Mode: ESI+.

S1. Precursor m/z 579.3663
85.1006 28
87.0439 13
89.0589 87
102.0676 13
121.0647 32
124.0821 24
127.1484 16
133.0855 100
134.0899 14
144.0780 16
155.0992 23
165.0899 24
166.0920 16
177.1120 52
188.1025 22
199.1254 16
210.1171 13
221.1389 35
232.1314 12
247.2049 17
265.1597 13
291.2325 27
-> Low-mass fragments fit 133.0855 C6H13O3+, 127.1484 C9H19+, 121.0647 C8H9O+, 87.0439 C4H7O2+, 85.1006 C6H13+. Often a marker: 133.0855 (polyethylene glycol unit); isomers are possible. It comes off at 6.2 min.

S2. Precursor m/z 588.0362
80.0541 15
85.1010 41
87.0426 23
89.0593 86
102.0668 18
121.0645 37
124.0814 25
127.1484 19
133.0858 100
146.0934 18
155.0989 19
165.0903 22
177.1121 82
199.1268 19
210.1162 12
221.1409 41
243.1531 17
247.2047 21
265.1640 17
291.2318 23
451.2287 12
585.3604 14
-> Low-mass fragments fit 133.0858 C6H13O3+, 127.1484 C9H19+, 121.0645 C8H9O+, 89.0593 C4H9O2+, 85.1010 C6H13+. Often a marker: 133.0858 (polyethylene glycol unit), 89.0593 (polyethylene glycol unit); isomers are possible. It comes off at 6.2 min.

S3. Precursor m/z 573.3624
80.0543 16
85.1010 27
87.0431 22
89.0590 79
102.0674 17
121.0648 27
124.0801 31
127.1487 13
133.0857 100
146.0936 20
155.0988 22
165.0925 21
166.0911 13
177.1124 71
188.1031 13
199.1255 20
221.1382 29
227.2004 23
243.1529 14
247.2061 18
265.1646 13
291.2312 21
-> Ion C30H53O10+, likely [M+H]+ of C30H52O10; structure open. Estimated probability 0.85. It comes off at 6.2 min.
Fragment ions: m/z 85.1010 C6H13+; m/z 87.0431 C4H7O2+; m/z 89.0590 C4H9O2+; m/z 121.0648 C8H9O+; m/z 127.1487 C9H19+; m/z 133.0857 C6H13O3+; m/z 177.1124 C8H17O4+; m/z 221.1382 C10H21O5+; m/z 227.2004 C14H27O2+; m/z 247.2061 C17H27O+; m/z 265.1646 C12H25O6+; m/z 291.2312 C19H31O2+

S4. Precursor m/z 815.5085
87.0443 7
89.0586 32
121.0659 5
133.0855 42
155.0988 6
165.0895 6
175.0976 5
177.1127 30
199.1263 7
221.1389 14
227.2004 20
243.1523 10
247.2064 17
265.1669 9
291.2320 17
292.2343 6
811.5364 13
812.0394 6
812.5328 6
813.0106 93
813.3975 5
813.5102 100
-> Low-mass fragments fit 133.0855 C6H13O3+, 87.0443 C4H7O2+. Often a marker: 133.0855 (polyethylene glycol unit); isomers are possible. It comes off at 6.2 min.

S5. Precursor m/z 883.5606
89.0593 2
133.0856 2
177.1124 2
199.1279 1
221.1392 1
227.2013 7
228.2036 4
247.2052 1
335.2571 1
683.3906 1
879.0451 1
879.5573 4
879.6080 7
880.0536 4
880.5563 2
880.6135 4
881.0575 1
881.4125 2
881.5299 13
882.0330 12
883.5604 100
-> Best ion formula, uncertain: C42H84NaO17+. It comes off at 6.2 min.

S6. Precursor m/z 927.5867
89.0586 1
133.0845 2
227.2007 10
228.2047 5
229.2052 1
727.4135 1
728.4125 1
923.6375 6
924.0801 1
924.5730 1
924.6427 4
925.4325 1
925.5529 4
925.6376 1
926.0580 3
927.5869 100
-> Best ion formula, uncertain: C44H88NaO18+. A better scan would help confirm this. It comes off at 6.2 min.

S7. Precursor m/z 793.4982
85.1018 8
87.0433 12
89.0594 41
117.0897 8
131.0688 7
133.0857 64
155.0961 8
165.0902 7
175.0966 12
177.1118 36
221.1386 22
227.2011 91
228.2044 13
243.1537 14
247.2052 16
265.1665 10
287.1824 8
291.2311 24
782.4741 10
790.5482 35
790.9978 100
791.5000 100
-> Low-mass fragments fit 133.0857 C6H13O3+, 89.0594 C4H9O2+. Often a marker: 133.0857 (polyethylene glycol unit), 89.0594 (polyethylene glycol unit); isomers are possible. It comes off at 6.2 min.

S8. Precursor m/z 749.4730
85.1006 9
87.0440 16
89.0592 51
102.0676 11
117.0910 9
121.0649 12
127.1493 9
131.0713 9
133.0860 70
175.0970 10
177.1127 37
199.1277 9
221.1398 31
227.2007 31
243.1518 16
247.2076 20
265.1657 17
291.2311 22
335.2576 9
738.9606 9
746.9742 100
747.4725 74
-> Low-mass fragments fit 133.0860 C6H13O3+, 121.0649 C8H9O+, 117.0910 C6H13O2+, 89.0592 C4H9O2+, 87.0440 C4H7O2+, 85.1006 C6H13+. Often a marker: 133.0860 (polyethylene glycol unit), 89.0592 (polyethylene glycol unit); isomers are possible. It comes off at 6.2 min.

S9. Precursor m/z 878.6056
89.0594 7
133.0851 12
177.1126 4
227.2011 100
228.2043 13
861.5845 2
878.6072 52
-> Likely CCCCCCCCCCCC(=O)OCCOCCOCCOCCOCCOCCOCCOCCOCCOCCOCCOCCOCCOCCOCCO or a close isomer (C42H84O17, [M+NH4]+). Class: Fatty Acyls. Estimated probability 0.76. It comes off at 6.2 min.
Candidates for C42H84O17 [M+NH4]+, with the chance of each: CCCCCCCCCCCC(=O)OCCOCCOCCOCCOCCOCCOCCOCCOCCOCCOCCOCCOCCOCCOCCO: 0.76; something else: 0.24
Fragment ions: m/z 89.0594 C4H9O2+; m/z 133.0851 C6H13O3+; m/z 177.1126 C8H17O4+; m/z 227.2011 C14H27O2+; m/z 878.6072 C42H88NO17+ (precursor)

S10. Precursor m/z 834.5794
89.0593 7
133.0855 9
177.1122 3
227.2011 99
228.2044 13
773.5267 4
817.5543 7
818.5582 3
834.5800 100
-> Likely CCCCCCCCCCCC(=O)OCCOCCOCCOCCOCCOCCOCCOCCOCCOCCOCCOCCOCCOCCO or a close isomer (C40H80O16, [M+NH4]+). Class: Fatty Acyls. Estimated probability 0.76. It comes off at 6.2 min.
Candidates for C40H80O16 [M+NH4]+, with the chance of each: CCCCCCCCCCCC(=O)OCCOCCOCCOCCOCCOCCOCCOCCOCCOCCOCCOCCOCCOCCO: 0.76; something else: 0.24
Fragment ions: m/z 89.0593 C4H9O2+; m/z 133.0855 C6H13O3+; m/z 227.2011 C14H27O2+; m/z 834.5800 C40H84NO16+ (precursor)

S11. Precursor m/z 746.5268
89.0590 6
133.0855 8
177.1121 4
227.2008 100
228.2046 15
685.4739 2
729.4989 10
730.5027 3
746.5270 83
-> Likely CCCCCCCCCCCC(=O)OCCOCCOCCOCCOCCOCCOCCOCCOCCOCCOCCOCCO or a close isomer (C36H72O14, [M+NH4]+). Class: Fatty Acyls. Estimated probability 0.72. It comes off at 6.2 min.
Candidates for C36H72O14 [M+NH4]+, with the chance of each: CCCCCCCCCCCC(=O)OCCOCCOCCOCCOCCOCCOCCOCCOCCOCCOCCOCCO: 0.72; something else: 0.28
Fragment ions: m/z 89.0590 C4H9O2+; m/z 133.0855 C6H13O3+; m/z 227.2008 C14H27O2+; m/z 729.4989 C36H73O14+ (loss of NH3); m/z 746.5270 C36H76NO14+ (precursor)

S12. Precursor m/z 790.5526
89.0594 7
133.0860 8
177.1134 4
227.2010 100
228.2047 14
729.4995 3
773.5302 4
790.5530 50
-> Likely CCCCCCCCCCCC(=O)OCCOCCOCCOCCOCCOCCOCCOCCOCCOCCOCCOCCOCCO or a close isomer (C38H76O15, [M+NH4]+). Class: Fatty Acyls. Estimated probability 0.74. It comes off at 6.2 min.
Candidates for C38H76O15 [M+NH4]+, with the chance of each: CCCCCCCCCCCC(=O)OCCOCCOCCOCCOCCOCCOCCOCCOCCOCCOCCOCCOCCO: 0.74; something else: 0.26
Fragment ions: m/z 89.0594 C4H9O2+; m/z 133.0860 C6H13O3+; m/z 227.2010 C14H27O2+; m/z 790.5530 C38H80NO15+ (precursor)

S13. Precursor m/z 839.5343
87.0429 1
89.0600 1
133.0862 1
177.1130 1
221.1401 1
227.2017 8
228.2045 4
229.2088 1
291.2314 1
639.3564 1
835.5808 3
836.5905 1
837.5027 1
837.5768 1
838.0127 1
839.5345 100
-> Best ion formula, uncertain: C40H80NaO16+. It comes off at 6.2 min.

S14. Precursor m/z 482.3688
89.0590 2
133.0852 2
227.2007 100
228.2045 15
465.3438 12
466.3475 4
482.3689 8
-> Likely CCCCCCCCCCCC(=O)OCCOCCOCCOCCOCCOCCO or a close isomer (C24H48O8, [M+NH4]+). Class: Fatty Acyls. Estimated probability 0.77. It comes off at 6.3 min.
Candidates for C24H48O8 [M+NH4]+, with the chance of each: CCCCCCCCCCCC(=O)OCCOCCOCCOCCOCCOCCO: 0.77; something else: 0.23
Fragment ions: m/z 227.2007 C14H27O2+; m/z 482.3689 C24H52NO8+ (precursor)

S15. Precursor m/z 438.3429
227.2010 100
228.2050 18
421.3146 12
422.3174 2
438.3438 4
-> Likely CCCCCCCCCCCC(=O)OCCOCCOCCOCCOCCO or a close isomer (C22H44O7, [M+NH4]+). Estimated probability 0.75. It comes off at 6.3 min.
Candidates for C22H44O7 [M+NH4]+, with the chance of each: CCCCCCCCCCCC(=O)OCCOCCOCCOCCOCCO: 0.75; something else: 0.25
Fragment ions: m/z 227.2010 C14H27O2+; m/z 421.3146 C22H45O7+ (loss of NH3); m/z 438.3438 C22H48NO7+ (precursor)

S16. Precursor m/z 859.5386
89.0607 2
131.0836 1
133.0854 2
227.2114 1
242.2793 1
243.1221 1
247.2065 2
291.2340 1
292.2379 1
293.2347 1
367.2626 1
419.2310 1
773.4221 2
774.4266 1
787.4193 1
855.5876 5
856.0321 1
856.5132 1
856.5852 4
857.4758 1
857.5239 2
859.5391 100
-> Best ion formula, uncertain: C43H80NaO15+. Another ion of the same compound would help confirm this. It comes off at 6.3 min.

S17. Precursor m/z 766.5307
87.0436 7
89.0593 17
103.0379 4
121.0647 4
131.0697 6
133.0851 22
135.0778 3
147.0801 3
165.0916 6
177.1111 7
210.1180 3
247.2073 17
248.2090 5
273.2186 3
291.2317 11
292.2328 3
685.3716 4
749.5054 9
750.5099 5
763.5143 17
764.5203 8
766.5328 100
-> [M+NH4]+ of C39H72O13; best candidate, uncertain: CCCCCCCCCc1ccc(OCCOCCOCCOCCOCCOCCOCCOCCOCCOCCOCCOCCO)cc1. A better scan would help confirm this. Estimated probability 0.65. It comes off at 6.3 min.
Candidates for C39H72O13 [M+NH4]+, with the chance of each: CCCCCCCCCc1ccc(OCCOCCOCCOCCOCCOCCOCCOCCOCCOCCOCCOCCO)cc1: 0.65; something else: 0.35
Fragment ions: m/z 87.0436 C4H7O2+; m/z 89.0593 C4H9O2+; m/z 103.0379 C4H7O3+; m/z 121.0647 C8H9O+; m/z 131.0697 C6H11O3+; m/z 133.0851 C6H13O3+; m/z 147.0801 C10H11O+; m/z 165.0916 C10H13O2+; m/z 177.1111 C8H17O4+; m/z 291.2317 C19H31O2+; m/z 749.5054 C39H73O13+ (loss of NH3); m/z 766.5328 C39H76NO13+ (precursor)

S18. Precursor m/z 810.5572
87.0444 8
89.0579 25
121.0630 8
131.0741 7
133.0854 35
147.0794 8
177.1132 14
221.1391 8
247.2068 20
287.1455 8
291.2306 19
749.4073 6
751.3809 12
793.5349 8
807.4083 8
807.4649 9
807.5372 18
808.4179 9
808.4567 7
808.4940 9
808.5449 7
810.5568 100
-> Best ion formula, uncertain: C41H80NO14+. A better scan would help confirm this. It comes off at 6.3 min.

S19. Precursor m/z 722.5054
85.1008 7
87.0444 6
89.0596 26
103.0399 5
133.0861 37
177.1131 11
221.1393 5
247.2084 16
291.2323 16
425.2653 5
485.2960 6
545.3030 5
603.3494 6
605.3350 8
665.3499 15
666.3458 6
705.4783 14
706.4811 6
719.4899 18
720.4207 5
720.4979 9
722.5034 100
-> [M+NH4]+ of C37H68O12; best candidate, uncertain: CCCCCCCCCc1ccc(OCCOCCOCCOCCOCCOCCOCCOCCOCCOCCOCCO)cc1. It comes off at 6.4 min.

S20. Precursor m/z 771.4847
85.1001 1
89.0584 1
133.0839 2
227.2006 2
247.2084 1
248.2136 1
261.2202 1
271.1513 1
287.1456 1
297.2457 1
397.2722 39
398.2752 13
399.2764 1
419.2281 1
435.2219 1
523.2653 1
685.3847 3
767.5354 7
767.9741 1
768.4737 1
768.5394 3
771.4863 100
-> [M+Na]+ of C39H72O13; best candidate, uncertain: CCCCCCCCCc1ccc(OCCOCCOCCOCCOCCOCCOCCOCCOCCOCCOCCOCCO)cc1. Another ion of the same compound would help confirm this. Estimated probability 0.58. It comes off at 6.4 min.
Fragment ions: m/z 227.2006 C14H27O2+; m/z 397.2722 C26H37O3+; m/z 771.4863 C39H72NaO13+ (precursor)

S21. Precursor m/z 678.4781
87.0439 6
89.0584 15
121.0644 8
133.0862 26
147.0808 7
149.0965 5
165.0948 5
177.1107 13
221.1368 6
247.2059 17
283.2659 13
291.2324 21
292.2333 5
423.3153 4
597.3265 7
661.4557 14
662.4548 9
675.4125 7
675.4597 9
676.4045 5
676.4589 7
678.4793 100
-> Composition C35H68NO11+; not identified further. A better scan would help confirm this. It comes off at 6.4 min.

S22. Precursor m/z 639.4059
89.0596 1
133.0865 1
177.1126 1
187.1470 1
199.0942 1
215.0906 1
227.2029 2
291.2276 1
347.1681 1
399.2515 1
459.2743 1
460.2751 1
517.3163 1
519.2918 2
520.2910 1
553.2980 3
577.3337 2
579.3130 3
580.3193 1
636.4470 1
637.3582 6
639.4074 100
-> Best ion formula, uncertain: C33H60NaO10+. A better scan would help confirm this. It comes off at 6.4 min.

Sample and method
Species: Homo sapiens
Instrument: maXis impact HD
Method: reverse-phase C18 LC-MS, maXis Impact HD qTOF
Material: stool (fecal swab)
Extract: 90% ethanol-water
Project: American Gut Phase 1 - Metabolomics
Keywords: human, stool, fecal, metabolome
Accession: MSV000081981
